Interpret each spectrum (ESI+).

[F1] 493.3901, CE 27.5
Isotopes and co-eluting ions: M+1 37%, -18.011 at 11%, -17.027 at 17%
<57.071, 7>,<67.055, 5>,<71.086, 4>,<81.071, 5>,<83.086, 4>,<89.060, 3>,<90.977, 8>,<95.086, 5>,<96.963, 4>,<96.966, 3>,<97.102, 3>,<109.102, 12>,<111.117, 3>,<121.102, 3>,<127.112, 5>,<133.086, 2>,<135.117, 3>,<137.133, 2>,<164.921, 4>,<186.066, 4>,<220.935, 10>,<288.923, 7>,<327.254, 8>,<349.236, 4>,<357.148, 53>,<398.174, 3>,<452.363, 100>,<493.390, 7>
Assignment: By mass alone: 127.112 C8H15O+, 109.102 C8H13+. Eluted at 9.5 min.

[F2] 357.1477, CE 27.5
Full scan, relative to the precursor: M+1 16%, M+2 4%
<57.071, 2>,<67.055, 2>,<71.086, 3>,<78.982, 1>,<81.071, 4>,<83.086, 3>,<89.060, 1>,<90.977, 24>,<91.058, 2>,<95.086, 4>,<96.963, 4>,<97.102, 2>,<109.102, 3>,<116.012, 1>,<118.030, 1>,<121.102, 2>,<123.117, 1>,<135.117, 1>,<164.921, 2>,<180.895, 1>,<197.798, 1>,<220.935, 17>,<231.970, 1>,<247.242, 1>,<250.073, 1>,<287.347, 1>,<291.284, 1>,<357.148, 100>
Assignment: By mass alone: 109.102 C8H13+, 97.102 C7H13+, 95.086 C7H11+, 89.060 C4H9O2+, 83.086 C6H11+, 81.071 C6H9+, 71.086 C5H11+, 67.055 C5H7+. Eluted at 8.8 min.

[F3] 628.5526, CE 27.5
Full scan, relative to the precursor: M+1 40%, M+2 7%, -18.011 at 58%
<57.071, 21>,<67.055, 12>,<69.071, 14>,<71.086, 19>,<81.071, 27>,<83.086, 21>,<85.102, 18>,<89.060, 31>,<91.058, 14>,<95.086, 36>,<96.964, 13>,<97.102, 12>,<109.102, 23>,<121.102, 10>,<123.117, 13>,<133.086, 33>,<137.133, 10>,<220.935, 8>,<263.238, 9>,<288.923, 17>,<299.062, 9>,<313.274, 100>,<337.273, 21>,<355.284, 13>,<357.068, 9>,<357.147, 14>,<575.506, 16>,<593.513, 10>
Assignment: Ion formula probably C37H74NO6+. Eluted at 8.5 min.
Assigned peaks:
- 575.506: C37H67O4+ (loss of 2 H2O + NH3)
- 313.274: C19H37O3+
- 263.238: C18H31O+
- 109.102: C8H13+
- 97.102: C7H13+
- 95.086: C7H11+
- 85.102: C6H13+
- 83.086: C6H11+
- 81.071: C6H9+
- 71.086: C5H11+
- 69.071: C5H9+
- 67.055: C5H7+
- 57.071: C4H9+

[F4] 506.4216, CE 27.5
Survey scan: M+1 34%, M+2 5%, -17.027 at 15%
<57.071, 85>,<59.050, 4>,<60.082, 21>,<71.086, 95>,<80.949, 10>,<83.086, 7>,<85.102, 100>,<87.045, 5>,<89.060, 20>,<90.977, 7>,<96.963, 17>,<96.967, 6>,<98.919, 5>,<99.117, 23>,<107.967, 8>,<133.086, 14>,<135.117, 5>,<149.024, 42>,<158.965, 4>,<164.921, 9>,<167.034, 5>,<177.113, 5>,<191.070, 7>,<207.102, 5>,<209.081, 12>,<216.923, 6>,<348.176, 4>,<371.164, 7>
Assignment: The ion is C31H56NO4+. This scan alone may not settle the call. Eluted at 7.8 min.
Assigned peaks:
- 209.081: C11H13O4+
- 207.102: C12H15O3+
- 191.070: C11H11O3+
- 167.034: C8H7O4+
- 149.024: C8H5O3+
- 99.117: C7H15+
- 87.045: C4H7O2+
- 85.102: C6H13+
- 83.086: C6H11+
- 71.086: C5H11+
- 57.071: C4H9+

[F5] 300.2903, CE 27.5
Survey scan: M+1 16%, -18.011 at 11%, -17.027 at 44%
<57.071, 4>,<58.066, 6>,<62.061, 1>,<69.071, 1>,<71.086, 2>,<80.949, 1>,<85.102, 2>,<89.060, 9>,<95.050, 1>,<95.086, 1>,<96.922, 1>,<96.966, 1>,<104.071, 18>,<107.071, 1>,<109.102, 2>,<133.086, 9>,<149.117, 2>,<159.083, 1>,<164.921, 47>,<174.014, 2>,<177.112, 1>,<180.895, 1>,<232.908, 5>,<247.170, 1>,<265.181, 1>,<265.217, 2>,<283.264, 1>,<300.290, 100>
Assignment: The ion is C18H38NO2+. Eluted at 9.9 min.

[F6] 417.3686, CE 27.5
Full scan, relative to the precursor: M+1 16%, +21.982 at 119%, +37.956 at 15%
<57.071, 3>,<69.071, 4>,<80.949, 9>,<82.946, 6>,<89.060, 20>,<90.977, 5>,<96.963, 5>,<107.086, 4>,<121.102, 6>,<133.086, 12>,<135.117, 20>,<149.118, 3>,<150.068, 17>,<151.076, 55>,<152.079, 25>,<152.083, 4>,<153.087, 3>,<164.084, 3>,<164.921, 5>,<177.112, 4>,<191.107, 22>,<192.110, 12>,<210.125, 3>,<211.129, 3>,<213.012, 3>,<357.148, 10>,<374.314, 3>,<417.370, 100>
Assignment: By mass alone: 133.086 C6H13O3+, 107.086 C8H11+, 89.060 C4H9O2+, 69.071 C5H9+. Commonly read as 133.086 (polyethylene glycol unit), 89.060 (polyethylene glycol unit), though other structures fit. Eluted at 8.9 min.

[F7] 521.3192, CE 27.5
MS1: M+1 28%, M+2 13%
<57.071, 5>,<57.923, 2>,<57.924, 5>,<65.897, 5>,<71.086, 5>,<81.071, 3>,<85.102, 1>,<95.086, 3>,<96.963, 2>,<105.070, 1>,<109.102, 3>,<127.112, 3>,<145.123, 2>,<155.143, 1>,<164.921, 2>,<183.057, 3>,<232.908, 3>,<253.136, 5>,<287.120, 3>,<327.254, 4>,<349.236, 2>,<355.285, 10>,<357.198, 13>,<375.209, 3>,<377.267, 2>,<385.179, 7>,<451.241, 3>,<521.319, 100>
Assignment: By mass alone: 155.143 C10H19O+, 145.123 C8H17O2+, 127.112 C8H15O+, 109.102 C8H13+, 105.070 C8H9+, 95.086 C7H11+, 85.102 C6H13+, 81.071 C6H9+, 71.086 C5H11+. Eluted at 10.3 min.

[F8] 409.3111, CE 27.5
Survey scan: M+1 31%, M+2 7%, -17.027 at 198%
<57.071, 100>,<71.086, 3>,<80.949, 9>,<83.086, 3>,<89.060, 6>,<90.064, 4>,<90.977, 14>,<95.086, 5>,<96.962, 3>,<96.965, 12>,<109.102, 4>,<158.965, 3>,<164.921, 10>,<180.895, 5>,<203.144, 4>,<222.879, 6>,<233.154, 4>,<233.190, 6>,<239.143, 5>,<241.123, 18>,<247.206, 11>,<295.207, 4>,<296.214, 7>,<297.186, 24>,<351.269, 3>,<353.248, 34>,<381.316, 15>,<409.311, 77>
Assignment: Tentatively CC(C)(C)C1=CC(=C2C=C(C(C)(C)C)C(=O)C(C(C)(C)C)=C2)C=C(C(C)(C)C)C1=O or a related isomer (C28H40O2, [M+H]+). Eluted at 8.8 min.
Possible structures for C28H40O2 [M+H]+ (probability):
- CC(C)(C)C1=CC(=C2C=C(C(C)(C)C)C(=O)C(C(C)(C)C)=C2)C=C(C(C)(C)C)C1=O, p=0.39
- CC(C)(C)C1=CC(=C2C=C(C(C)(C)C)C=C(C(C)(C)C)C2=O)C(=O)C(C(C)(C)C)=C1, p=0.07
- CC(C)(C)C1=CC(=C2C=C(C(C)(C)C)C(=O)C(C(C)(C)C)=C2)C(=O)C(C(C)(C)C)=C1, p=0.04
- none of these, p=0.50
Assigned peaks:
- 409.311: C28H41O2+ precursor
- 381.316: C27H41O+ (loss of CO)
- 297.186: C20H25O2+
- 247.206: C17H27O+
- 241.123: C16H17O2+
- 233.190: C16H25O+
- 109.102: C8H13+
- 95.086: C7H11+
- 57.071: C4H9+

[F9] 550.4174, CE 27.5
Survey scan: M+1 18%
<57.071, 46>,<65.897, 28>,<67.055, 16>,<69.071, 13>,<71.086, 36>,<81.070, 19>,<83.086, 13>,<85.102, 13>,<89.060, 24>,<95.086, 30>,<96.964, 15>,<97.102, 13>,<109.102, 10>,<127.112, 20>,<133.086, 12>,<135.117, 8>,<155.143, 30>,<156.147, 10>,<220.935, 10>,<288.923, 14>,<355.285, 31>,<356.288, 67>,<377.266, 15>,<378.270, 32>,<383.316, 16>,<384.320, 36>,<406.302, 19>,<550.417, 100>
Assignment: The ion is C31H58NaO6+. Class: Glycerolipids. The selected precursor is its M+1 isotope peak. Eluted at 9.2 min.

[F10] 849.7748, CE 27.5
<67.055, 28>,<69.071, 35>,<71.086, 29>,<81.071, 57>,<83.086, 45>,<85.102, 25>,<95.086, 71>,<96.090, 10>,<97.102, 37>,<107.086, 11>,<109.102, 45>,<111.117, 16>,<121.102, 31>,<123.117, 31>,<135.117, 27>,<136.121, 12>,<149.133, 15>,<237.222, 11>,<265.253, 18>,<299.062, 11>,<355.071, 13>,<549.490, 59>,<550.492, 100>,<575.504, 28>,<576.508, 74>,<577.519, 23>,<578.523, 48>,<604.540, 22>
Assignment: The ion is C53H102NO6+. Class: Glycerolipids. The selected precursor is its M+1 isotope peak. Eluted at 8.2 min.

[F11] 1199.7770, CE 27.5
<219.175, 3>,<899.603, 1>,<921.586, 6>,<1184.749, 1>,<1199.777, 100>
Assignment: Ion formula probably C73H108NaO12+. Eluted at 8.7 min.

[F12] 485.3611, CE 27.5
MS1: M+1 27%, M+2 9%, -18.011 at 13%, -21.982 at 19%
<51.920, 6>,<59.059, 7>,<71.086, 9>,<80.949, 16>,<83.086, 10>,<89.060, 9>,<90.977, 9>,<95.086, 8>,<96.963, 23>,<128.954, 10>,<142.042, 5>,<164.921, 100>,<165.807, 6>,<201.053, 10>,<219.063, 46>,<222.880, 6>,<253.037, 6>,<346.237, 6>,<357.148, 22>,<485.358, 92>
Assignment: By mass alone: 95.086 C7H11+, 89.060 C4H9O2+, 83.086 C6H11+, 71.086 C5H11+. Eluted at 9.5 min.

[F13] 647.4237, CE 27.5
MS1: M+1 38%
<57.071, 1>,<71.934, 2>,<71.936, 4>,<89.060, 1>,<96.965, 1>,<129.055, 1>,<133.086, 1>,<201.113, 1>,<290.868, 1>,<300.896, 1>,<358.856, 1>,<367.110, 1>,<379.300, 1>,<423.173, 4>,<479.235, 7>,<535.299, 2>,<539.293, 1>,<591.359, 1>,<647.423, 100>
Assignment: By mass alone: 133.086 C6H13O3+, 129.055 C6H9O3+, 89.060 C4H9O2+. Eluted at 9.3 min.

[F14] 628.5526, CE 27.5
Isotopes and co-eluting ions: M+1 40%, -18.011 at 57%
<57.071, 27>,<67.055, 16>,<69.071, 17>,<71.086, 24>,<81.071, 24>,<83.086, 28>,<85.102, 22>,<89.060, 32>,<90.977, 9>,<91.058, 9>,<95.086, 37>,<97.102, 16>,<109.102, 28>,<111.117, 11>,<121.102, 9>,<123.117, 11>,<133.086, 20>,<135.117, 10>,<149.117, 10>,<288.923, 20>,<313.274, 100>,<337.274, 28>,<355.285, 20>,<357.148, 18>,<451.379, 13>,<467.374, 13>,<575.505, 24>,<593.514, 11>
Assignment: Ion formula probably C37H74NO6+. Eluted at 9.2 min.
Assigned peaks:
- 575.505: C37H67O4+ (loss of 2 H2O + NH3)
- 355.285: C21H39O4+
- 313.274: C19H37O3+
- 111.117: C8H15+
- 109.102: C8H13+
- 97.102: C7H13+
- 95.086: C7H11+
- 85.102: C6H13+
- 83.086: C6H11+
- 81.071: C6H9+
- 71.086: C5H11+
- 69.071: C5H9+
- 67.055: C5H7+
- 57.071: C4H9+

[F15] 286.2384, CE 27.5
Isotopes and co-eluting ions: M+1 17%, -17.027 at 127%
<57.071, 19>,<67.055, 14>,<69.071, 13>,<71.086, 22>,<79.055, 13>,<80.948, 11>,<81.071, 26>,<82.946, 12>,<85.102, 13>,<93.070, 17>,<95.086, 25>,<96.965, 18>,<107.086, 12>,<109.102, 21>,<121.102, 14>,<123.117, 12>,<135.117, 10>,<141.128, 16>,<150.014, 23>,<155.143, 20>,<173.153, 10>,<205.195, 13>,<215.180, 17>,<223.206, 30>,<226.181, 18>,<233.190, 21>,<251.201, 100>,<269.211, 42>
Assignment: Ion formula probably C16H32NO3+. Eluted at 10.1 min.
Assigned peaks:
- 251.201: C16H27O2+ (loss of H2O + NH3)
- 233.190: C16H25O+ (loss of 2 H2O + NH3)
- 226.181: C13H24NO2+ (loss of C3H8O)
- 223.206: C15H27O+ (loss of CH5NO2)
- 215.180: C16H23+ (loss of H9NO3)
- 205.195: C15H25+ (loss of CH7NO3)
- 155.143: C10H19O+
- 141.128: C9H17O+
- 109.102: C8H13+
- 107.086: C8H11+
- 95.086: C7H11+
- 93.070: C7H9+
- 85.102: C6H13+
- 81.071: C6H9+
- 79.055: C6H7+
- 71.086: C5H11+
- 69.071: C5H9+
- 67.055: C5H7+
- 57.071: C4H9+

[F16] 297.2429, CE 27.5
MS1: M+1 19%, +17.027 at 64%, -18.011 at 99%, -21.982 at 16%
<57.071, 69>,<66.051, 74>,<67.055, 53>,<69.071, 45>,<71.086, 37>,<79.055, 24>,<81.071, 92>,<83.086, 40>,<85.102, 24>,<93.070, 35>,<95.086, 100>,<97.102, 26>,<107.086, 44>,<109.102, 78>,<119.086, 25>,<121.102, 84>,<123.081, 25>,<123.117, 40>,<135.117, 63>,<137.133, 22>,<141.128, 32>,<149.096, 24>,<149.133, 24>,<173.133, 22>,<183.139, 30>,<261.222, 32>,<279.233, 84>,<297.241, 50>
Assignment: Neutral losses: H2O to 279.233, 2 H2O to 261.222. By mass alone: 141.128 C9H17O+, 123.081 C8H11O+, 109.102 C8H13+, 107.086 C8H11+, 97.102 C7H13+, 95.086 C7H11+, 93.070 C7H9+, 85.102 C6H13+, 83.086 C6H11+, 81.071 C6H9+, 79.055 C6H7+, 71.086 C5H11+, 69.071 C5H9+, 67.055 C5H7+. Eluted at 7.9 min.

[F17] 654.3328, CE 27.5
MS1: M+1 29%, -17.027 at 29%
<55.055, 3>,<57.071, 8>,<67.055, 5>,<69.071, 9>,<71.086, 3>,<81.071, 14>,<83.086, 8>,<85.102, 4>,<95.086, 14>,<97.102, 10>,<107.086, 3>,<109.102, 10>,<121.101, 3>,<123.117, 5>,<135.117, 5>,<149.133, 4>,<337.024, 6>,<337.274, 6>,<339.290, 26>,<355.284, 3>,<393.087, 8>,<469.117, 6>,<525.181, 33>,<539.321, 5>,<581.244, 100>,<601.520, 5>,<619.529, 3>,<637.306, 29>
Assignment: Ion formula probably C33H54NO8P2+. The call may need more than this one scan. Eluted at 9.5 min.
Possible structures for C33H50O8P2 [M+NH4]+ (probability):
- CC(C)(C)c1ccc(OP2(=O)OCC3(CO2)COP(=O)(Oc2ccc(C(C)(C)C)cc2C(C)(C)C)OC3)c(C(C)(C)C)c1, p=0.34
- none of these, p=0.66
Assigned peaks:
- 637.306: C33H51O8P2+ (loss of NH3)
- 581.244: C29H43O8P2+ (loss of C4H11N)
- 525.181: C25H35O8P2+
- 393.087: C15H23O8P2+
- 339.290: C21H39O3+
- 337.274: C21H37O3+
- 109.102: C8H13+
- 97.102: C7H13+
- 95.086: C7H11+
- 83.086: C6H11+
- 81.071: C6H9+
- 69.071: C5H9+
- 67.055: C5H7+
- 57.071: C4H9+

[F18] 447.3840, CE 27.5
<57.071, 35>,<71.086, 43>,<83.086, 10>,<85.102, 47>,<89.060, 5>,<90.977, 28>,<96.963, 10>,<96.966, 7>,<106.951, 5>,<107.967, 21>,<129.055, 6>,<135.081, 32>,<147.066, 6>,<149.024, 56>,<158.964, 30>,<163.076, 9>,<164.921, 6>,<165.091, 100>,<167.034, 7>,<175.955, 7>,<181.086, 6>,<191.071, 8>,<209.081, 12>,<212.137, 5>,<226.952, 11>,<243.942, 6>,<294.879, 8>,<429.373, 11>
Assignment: C29H51O3+; most likely C29H50O3 as [M+H]+. No structure assigned. The spectrum may be mixed. Eluted at 8.3 min.
Possible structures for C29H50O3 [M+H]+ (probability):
- Tocopherylquinone, CC1=C(C)C(=O)C(CCC(C)(O)CCCC(C)CCCC(C)CCCC(C)C)=C(C)C1=O, p=0.30
- Cc1c(O)c(C)c2c(c1CO)OC(C)(CCCC(C)CCCC(C)CCCC(C)C)CC2, p=0.16
- 13-hydroxy-alpha-tocopherol, Cc1c(C)c2c(c(C)c1O)CCC(C)(CCCC(C)CCCC(C)CCCC(C)CO)O2, p=0.06
- Cc1c(C)c2c(c(C)c1O)CCC(C)(CCCC(C)CCCC(C)CCCC(C)(C)O)O2, p=0.05
- none of these, p=0.43
Assigned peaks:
- 429.373: C29H49O2+ (loss of H2O)
- 181.086: C10H13O3+
- 165.091: C10H13O2+
- 163.076: C10H11O2+
- 135.081: C9H11O+
- 129.055: C6H9O3+
- 85.102: C6H13+
- 83.086: C6H11+
- 71.086: C5H11+
- 57.071: C4H9+

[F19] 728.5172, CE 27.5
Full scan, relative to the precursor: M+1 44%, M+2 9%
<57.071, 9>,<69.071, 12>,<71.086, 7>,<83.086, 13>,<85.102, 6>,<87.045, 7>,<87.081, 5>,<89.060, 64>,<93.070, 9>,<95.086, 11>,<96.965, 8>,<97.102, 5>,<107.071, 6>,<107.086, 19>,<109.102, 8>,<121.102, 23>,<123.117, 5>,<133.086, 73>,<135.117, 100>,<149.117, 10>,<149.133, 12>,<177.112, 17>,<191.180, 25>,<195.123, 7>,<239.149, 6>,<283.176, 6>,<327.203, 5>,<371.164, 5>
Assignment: Ion formula probably C36H74NO13+. The call may need more than this one scan. Eluted at 8.9 min.
Possible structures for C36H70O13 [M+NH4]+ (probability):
- CCCCCCCCCC(=O)OCCOCCOCCOCCOCCOCCOCCOCCOCCOCCOC(=O)CCCCC, p=0.12
- CCCCC(CC)C(=O)OCCOCCOCCOCCOCCOCCOCCOCCOCCOCCOC(=O)C(CC)CCCC, p=0.08
- CCCCCCCC(=O)OCCOCCOCCOCCOCCOCCOCCOCCOCCOCCOC(=O)C(CC)CCCC, p=0.04
- none of these, p=0.76
Assigned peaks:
- 327.203: C14H31O8+
- 283.176: C12H27O7+
- 239.149: C10H23O6+
- 195.123: C8H19O5+
- 191.180: C14H23+
- 177.112: C8H17O4+
- 133.086: C6H13O3+
- 109.102: C8H13+
- 107.086: C8H11+
- 107.071: C4H11O3+
- 97.102: C7H13+
- 95.086: C7H11+
- 93.070: C7H9+
- 89.060: C4H9O2+
- 87.081: C5H11O+
- 87.045: C4H7O2+
- 85.102: C6H13+
- 83.086: C6H11+
- 71.086: C5H11+
- 69.071: C5H9+
- 57.071: C4H9+

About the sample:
Species: Homo sapiens
Instrument: Thermo Q Exactive Orbitrap
Preparation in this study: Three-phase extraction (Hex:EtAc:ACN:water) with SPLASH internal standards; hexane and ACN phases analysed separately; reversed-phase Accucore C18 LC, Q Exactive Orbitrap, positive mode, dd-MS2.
Sample: clinical group: healthy; material: adipose tissue; extract: hexane phase (neutral lipids); extraction phase: HEX; chromatography: Reversed phase; Thermo Accucore C18 (150 x 2.1mm,2.6um)
Dataset: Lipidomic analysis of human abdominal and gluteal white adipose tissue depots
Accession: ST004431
